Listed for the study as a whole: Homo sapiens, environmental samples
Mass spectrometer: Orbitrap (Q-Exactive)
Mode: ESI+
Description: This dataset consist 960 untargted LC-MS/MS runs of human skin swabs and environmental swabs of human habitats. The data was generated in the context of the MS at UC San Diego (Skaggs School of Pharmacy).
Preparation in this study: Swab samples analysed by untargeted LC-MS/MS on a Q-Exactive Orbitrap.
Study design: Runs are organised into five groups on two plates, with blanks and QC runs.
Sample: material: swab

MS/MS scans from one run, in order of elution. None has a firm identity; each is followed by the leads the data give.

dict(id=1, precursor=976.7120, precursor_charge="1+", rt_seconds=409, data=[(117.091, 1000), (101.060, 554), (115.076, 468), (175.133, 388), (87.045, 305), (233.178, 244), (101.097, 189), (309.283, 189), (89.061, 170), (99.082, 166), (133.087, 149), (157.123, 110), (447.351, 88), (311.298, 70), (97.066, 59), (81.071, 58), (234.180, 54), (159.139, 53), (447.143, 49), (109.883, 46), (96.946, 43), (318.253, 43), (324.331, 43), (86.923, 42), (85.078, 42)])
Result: Small ions: 159.139 C9H19O2+, 157.123 C9H17O2+, 117.091 C6H13O2+, 115.076 C6H11O2+, 101.060 C5H9O2+, 87.045 C4H7O2+.

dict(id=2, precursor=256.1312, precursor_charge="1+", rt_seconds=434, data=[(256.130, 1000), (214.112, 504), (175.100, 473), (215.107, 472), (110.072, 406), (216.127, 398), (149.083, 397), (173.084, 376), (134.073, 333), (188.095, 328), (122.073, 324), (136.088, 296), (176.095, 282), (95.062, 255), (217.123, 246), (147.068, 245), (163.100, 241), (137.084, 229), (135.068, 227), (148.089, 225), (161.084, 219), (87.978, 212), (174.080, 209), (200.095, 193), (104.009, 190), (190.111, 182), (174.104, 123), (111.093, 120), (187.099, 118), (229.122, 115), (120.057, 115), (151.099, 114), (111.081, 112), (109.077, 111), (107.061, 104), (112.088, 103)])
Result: Losses from the precursor: HCN to 229.122. Small ions: 149.083 C7H9N4+, 112.088 C5H10N3+, 111.081 C7H11O+, 110.072 C5H8N3+. Commonly read as 110.072 (histidine immonium), though other structures fit.

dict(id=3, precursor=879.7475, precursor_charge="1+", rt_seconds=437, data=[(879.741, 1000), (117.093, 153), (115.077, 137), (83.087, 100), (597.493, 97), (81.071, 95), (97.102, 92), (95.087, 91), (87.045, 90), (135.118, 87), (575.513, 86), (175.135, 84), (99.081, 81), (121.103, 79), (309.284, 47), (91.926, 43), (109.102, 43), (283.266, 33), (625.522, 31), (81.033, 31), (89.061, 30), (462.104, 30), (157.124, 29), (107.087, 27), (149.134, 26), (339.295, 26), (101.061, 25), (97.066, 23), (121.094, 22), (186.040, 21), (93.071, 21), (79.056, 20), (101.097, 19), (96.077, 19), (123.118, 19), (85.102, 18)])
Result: Small ions: 123.118 C9H15+, 109.102 C8H13+, 101.097 C6H13O+, 93.071 C7H9+, 85.102 C6H13+.

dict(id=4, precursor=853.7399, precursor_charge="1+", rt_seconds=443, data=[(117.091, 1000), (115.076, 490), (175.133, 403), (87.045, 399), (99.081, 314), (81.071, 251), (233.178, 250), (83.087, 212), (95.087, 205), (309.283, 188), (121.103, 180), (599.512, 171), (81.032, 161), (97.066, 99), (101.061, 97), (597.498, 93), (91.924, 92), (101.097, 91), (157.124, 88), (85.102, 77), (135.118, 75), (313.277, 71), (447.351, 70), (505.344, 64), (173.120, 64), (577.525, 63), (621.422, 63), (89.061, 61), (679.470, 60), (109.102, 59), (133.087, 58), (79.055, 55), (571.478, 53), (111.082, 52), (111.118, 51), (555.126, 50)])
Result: Small ions: 133.087 C6H13O3+, 117.091 C6H13O2+, 115.076 C6H11O2+, 99.081 C6H11O+, 87.045 C4H7O2+, 79.055 C6H7+.

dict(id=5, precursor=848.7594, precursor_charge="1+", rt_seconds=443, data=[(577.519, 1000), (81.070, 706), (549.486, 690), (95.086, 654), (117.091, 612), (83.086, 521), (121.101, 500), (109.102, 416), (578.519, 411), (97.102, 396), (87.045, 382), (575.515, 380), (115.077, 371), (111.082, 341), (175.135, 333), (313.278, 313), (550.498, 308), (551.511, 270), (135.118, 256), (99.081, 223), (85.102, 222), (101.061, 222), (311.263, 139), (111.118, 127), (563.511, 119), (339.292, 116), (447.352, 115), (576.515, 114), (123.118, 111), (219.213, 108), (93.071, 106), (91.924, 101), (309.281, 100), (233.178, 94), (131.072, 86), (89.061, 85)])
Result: Ion formula C53H100NO6+; adduct and structure open. Likely class: Glycerolipids. The selected precursor is its M+2 isotope peak.

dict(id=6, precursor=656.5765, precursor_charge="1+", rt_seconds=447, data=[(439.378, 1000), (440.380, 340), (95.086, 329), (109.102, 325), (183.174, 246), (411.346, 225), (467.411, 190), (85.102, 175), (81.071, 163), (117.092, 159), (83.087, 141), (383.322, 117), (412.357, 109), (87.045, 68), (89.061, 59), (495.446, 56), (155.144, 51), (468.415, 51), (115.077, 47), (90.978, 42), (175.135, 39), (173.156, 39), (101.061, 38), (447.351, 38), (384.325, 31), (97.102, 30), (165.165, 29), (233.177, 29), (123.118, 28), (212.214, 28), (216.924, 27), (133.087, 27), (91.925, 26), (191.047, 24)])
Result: Small ions: 109.102 C8H13+, 95.086 C7H11+, 89.061 C4H9O2+, 87.045 C4H7O2+, 85.102 C6H13+.

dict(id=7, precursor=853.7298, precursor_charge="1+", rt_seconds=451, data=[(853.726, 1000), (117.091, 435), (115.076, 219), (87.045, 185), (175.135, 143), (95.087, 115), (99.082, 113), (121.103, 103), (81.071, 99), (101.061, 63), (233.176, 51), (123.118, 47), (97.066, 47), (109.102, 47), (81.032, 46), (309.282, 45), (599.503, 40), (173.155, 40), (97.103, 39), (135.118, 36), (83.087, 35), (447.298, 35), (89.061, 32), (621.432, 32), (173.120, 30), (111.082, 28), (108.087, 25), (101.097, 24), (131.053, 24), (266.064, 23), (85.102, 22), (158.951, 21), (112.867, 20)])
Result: Ion formula probably C53H98NaO6+.
Peak assignments: 81.032 C3H6NaO+; 81.071 C6H9+; 83.087 C6H11+; 85.102 C6H13+; 87.045 C4H7O2+; 95.087 C7H11+; 97.066 C6H9O+; 101.061 C5H9O2+; 101.097 C6H13O+; 109.102 C8H13+; 111.082 C7H11O+; 115.076 C6H11O2+; 117.091 C6H13O2+; 123.118 C9H15+; 233.176 C12H25O4+; 853.726 precursor

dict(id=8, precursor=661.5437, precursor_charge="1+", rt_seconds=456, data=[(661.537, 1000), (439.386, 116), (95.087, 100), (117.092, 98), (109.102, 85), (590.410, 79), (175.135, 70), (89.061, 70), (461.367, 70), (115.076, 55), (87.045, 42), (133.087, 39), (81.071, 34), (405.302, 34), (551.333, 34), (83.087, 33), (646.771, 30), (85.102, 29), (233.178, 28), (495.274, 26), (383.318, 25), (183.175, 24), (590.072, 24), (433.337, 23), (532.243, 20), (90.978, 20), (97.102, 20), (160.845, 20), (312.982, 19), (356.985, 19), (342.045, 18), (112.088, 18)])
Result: Small ions: 115.076 C6H11O2+, 97.102 C7H13+.

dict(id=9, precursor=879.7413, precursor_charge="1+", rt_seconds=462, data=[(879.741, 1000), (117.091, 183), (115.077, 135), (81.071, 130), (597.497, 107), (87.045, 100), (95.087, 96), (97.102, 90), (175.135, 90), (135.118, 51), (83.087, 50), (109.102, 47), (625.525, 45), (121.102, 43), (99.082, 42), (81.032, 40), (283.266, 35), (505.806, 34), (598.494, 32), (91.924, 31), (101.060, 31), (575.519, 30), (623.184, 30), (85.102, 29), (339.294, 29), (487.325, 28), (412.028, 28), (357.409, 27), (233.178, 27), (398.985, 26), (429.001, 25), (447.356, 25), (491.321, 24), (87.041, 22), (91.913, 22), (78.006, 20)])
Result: Ion formula probably C55H100NaO6+.
Peak assignments: 81.032 C3H6NaO+; 83.087 C6H11+; 85.102 C6H13+; 87.045 C4H7O2+; 97.102 C7H13+; 99.082 C6H11O+; 101.060 C5H9O2+; 109.102 C8H13+; 115.077 C6H11O2+; 117.091 C6H13O2+; 121.102 C9H13+; 135.118 C10H15+; 575.519 C39H68NaO+; 598.494 C37H67NaO4+•; 879.741 precursor
